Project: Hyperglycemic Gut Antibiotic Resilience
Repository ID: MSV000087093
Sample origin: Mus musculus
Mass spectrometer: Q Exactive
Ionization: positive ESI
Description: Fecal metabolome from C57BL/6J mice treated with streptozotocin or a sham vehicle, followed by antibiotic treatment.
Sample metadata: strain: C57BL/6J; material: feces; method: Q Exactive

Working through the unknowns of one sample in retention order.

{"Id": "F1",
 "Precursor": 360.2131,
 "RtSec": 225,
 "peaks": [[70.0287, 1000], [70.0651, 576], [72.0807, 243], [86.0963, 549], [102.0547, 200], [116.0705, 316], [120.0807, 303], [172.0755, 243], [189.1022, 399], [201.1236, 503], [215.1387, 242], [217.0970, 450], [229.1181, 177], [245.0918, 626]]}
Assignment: C16H30N3O6+; most likely C16H29N3O6 as [M+H]+. No structure assigned. This scan alone may not settle the call. Estimated probability 0.84.
Peaks:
70.0287 = C3H4NO+
70.0651 = C4H8N+
72.0807 = C4H10N+
86.0963 = C5H12N+
102.0547 = C4H8NO2+
116.0705 = C5H10NO2+
120.0807 = C8H10N+
172.0755 = C11H10NO+
189.1022 = C11H13N2O+
201.1236 = C9H17N2O3+
215.1387 = C10H19N2O3+
229.1181 = C10H17N2O4+
Possible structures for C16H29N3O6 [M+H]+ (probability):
Glu-Ile-Val, CCC(C)C(NC(=O)C(N)CCC(=O)O)C(=O)NC(C(=O)O)C(C)C, p=0.28
Glu-Leu-Val, CC(C)CC(NC(=O)C(N)CCC(=O)O)C(=O)NC(C(=O)O)C(C)C, p=0.07
something else, p=0.65

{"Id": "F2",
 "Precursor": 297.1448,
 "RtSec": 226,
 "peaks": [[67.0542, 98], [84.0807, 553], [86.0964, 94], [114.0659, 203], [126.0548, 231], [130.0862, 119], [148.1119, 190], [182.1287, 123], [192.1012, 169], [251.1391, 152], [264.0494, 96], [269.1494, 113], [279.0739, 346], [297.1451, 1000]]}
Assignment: C14H21N2O5+; most likely C14H20N2O5 as [M+H]+. No structure assigned. Estimated probability 0.75.
Peaks:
67.0542 = C5H7+
84.0807 = C5H10N+
86.0964 = C5H12N+
126.0548 = C6H8NO2+
130.0862 = C6H12NO2+
148.1119 = C10H14N+
192.1012 = C11H14NO2+
251.1391 = C13H19N2O3+
269.1494 = C13H21N2O4+
297.1451 = precursor

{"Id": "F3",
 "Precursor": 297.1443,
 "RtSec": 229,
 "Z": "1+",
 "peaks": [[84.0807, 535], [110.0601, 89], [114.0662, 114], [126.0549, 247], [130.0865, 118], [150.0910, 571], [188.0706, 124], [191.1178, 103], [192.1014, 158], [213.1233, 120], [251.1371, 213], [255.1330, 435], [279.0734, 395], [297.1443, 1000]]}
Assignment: C14H21N2O5+; most likely C14H20N2O5 as [M+H]+. No structure assigned. Likely class: Carboxylic acids and derivatives. Estimated probability 0.77.
Peaks:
84.0807 = C5H10N+
110.0601 = C6H8NO+
126.0549 = C6H8NO2+
130.0865 = C6H12NO2+
150.0910 = C9H12NO+
188.0706 = C11H10NO2+
191.1178 = C11H15N2O+
192.1014 = C11H14NO2+
213.1233 = C10H17N2O3+
255.1330 = C12H19N2O4+
297.1443 = precursor
